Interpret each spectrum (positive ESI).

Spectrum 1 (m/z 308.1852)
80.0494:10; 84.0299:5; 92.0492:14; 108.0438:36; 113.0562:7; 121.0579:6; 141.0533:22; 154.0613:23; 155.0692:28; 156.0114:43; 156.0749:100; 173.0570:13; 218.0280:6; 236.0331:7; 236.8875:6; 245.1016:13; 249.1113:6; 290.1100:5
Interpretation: Ion formula probably C17H26NO4+. A better scan would help confirm this. Some main peaks are unassigned, so the spectrum may be mixed. Eluted at 2.9 min.

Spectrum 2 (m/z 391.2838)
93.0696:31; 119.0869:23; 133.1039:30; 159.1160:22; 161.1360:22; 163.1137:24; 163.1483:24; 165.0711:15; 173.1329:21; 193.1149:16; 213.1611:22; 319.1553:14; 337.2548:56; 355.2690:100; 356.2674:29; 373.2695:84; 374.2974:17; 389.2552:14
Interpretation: Ion formula C24H39O4+; adduct and structure open. Some main peaks are unassigned, so the spectrum may be mixed. Eluted at 2.9 min.

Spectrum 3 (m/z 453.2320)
119.0849:8 <C9H11+>; 131.0804:7; 133.0986:5; 173.1343:7 <C10H21S+>; 221.1488:11; 247.1691:7 <C16H23O2+>; 259.1690:8 <C17H23O2+ loss of C7H14O4S>; 260.1710:6; 261.1861:11 <C14H29O2S+ loss of C10H8O4>; 309.1143:7 <C16H21O4S+ loss of C8H16O2>; 311.1386:6; 337.2575:6; 355.2630:100 <C24H35O2+ loss of H2O4S>; 356.2672:27; 373.2727:13 <C24H37O3+ loss of SO3>; 451.2209:8; 451.2724:10; 453.2291:55 <precursor>
Interpretation: Ion formula probably C24H37O6S+. A better scan would help confirm this. Estimated probability 0.73. Eluted at 3.0 min.
Ranked candidates for C24H40O8S [M+H-2H2O]+: Cholic acid 3-sulfate, CC(CCC(=O)O)C1CCC2C3C(O)CC4CC(OS(=O)(=O)O)CCC4(C)C3CC(O)C12C, p=0.10; none of these, p=0.90

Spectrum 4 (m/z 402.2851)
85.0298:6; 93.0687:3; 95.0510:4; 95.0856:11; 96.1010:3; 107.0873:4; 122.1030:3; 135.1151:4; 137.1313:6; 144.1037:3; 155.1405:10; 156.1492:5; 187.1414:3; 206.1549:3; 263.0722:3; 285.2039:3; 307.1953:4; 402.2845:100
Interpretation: Ion formula probably C21H40NO6+. Eluted at 3.1 min.

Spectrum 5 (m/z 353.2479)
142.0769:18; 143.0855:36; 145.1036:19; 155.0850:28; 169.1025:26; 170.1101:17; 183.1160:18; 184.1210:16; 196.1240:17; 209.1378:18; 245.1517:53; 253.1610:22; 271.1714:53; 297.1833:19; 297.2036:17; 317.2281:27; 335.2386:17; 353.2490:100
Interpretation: Mass differences fit C4H8 to 297.1833. By mass alone: 155.0850 C12H11+, 143.0855 C11H11+. Formula: undetermined. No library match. Eluted at 3.3 min.

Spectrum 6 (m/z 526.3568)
122.0263:12 <C3H8NO2S+>; 133.1008:14 <C10H13+>; 135.1157:13 <C10H15+>; 175.1491:15; 189.1661:12 <C11H25S+>; 255.2183:18; 283.2419:17; 329.0683:11; 369.3149:14; 433.1984:11; 472.3155:24; 473.3188:23; 490.3332:65 <C29H48NO3S+ loss of 2 H2O>; 491.3387:22; 508.3438:100 <C29H50NO4S+ loss of H2O>; 509.3483:40; 510.3439:49; 526.3563:69 <precursor>
Interpretation: Ion formula probably C29H52NO5S+. Likely class: Steroids and steroid derivatives. Estimated probability 0.79. Eluted at 3.4 min.
Ranked candidates for C29H51NO5S [M+H]+: CCC1C(O)C2C3CCC(C(C)CCC(=O)NS(=O)(=O)C(C)C)C3(C)CCC2C2(C)CCC(O)CC12, p=0.14; CC(CCC(=O)N(CCS(=O)(=O)O)C(C)C)C1CCC2C3CCC4CC(O)CCC4(C)C3CCC12C, p=0.05; CCC1C(O)C2C3CCC(C(C)CCC(=O)NCCS(C)(=O)=O)C3(C)CCC2C2(C)CCC(O)CC12, p=0.04; CC(C)C(CS(=O)(=O)O)NC(=O)CCC(C)C1CCC2C3CCC4CC(O)CCC4(C)C3CCC12C, p=0.04; none of these, p=0.73

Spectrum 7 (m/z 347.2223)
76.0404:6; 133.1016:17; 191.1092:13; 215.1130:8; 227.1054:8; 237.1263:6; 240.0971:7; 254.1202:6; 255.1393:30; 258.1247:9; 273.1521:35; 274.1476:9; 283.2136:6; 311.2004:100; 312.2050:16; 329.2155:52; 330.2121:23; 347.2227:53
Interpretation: Ion formula C21H31O4+; adduct and structure open. Eluted at 3.4 min.

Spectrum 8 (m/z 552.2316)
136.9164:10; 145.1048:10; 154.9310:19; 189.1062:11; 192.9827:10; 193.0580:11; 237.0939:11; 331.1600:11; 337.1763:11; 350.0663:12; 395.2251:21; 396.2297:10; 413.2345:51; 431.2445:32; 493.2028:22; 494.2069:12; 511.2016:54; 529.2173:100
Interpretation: Formula: undetermined. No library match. Eluted at 3.4 min.

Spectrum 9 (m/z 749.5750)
81.0662:7; 121.1015:7 <C9H13+>; 135.1176:19; 161.1333:12; 163.1479:6 <C12H19+>; 167.1177:6; 175.1472:6 <C13H19+>; 175.1664:7; 176.1486:8; 187.1288:8; 193.1207:6 <C12H17O2+>; 195.1460:8; 215.1783:17 <C16H23+>; 221.1447:7; 247.1684:12 <C16H23O2+>; 275.2005:7 <C18H27O2+>; 357.2796:100 <C24H37O2+>; 358.2804:31
Interpretation: Ion formula probably C48H77O6+. A better scan would help confirm this. Estimated probability 0.74. Eluted at 3.7 min.

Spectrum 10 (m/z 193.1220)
91.0525:19; 92.0552:3; 93.0698:15 <C7H9+ loss of C5H8O2>; 105.0700:11 <C8H9+ loss of C4H8O2>; 119.0489:3; 119.0822:5; 123.0419:9; 133.1075:3; 137.0588:100 <C8H9O2+ loss of C4H8>; 138.0627:8; 142.0779:3; 147.1162:70 <C11H15+ loss of CH2O2>; 148.1193:7; 157.1025:4; 165.1222:4; 175.1124:42; 176.1171:5; 193.1219:93 <precursor>
Interpretation: Ion formula probably C12H17O2+. The call may need more than this one scan. Estimated probability 0.64. Eluted at 3.7 min.
Ranked candidates for C12H16O2 [M+H]+: Senkyunolide A, CCCCC1OC(=O)C2=C1CCC=C2, p=0.31; none of these, p=0.69

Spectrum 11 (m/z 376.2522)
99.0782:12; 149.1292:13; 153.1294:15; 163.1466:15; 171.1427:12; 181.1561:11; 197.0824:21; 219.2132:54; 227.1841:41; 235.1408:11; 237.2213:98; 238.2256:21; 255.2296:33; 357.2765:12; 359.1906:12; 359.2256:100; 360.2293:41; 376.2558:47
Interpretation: Mass differences fit NH3 to 359.2256. Formula: undetermined. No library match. Eluted at 4.3 min.

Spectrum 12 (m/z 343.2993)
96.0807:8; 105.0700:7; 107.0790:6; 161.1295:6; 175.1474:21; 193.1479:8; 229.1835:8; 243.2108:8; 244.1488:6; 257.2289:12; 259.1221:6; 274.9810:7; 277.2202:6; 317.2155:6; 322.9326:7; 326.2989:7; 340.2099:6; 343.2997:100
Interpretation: Ion formula probably C24H39O+. Eluted at 4.4 min.

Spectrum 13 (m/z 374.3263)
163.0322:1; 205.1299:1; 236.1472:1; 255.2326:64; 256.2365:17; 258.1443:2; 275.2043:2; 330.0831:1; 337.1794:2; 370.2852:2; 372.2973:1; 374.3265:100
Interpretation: Ion formula probably C21H44NO4+. A better scan would help confirm this. Eluted at 4.5 min.

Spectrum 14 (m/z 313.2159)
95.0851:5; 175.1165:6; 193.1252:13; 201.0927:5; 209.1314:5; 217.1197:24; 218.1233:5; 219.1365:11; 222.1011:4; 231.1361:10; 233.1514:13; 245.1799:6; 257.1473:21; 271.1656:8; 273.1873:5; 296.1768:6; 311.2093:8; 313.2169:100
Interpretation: Ion formula probably C21H29O2+. Eluted at 4.9 min.

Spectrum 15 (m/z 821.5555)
107.0864:3; 171.0821:4; 228.1871:3; 355.2612:12; 356.2699:10 <C24H36O2+•>; 375.2928:4; 393.2040:5; 413.2684:35 <C26H37O4+>; 413.3091:6; 414.2831:6; 431.2815:21; 433.2842:4; 465.2545:11; 467.2326:4; 709.5312:5; 800.5371:4; 819.4905:3; 821.5507:100 <precursor>
Interpretation: Ion formula probably C48H78NaO9+. Estimated probability 0.57. Eluted at 5.1 min.
Ranked candidates for C48H78O9 [M+Na]+: CC(CCC(=O)OC1CCC2(C)C(C1)CC(O)C1C2CC(O)C2(C)C(C(C)CCC(=O)O)CCC12)C1CCC2C3C(O)CC4CC(O)CCC4(C)C3CC(O)C12C, p=0.22; none of these, p=0.78

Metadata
Species: Homo sapiens
MS platform: maXis
Sample: method: reverse phase C18, ESI positive, maXis II; material: feces; clinical group: healthy; extract: methanol-water (1:1)
Data set: twin study
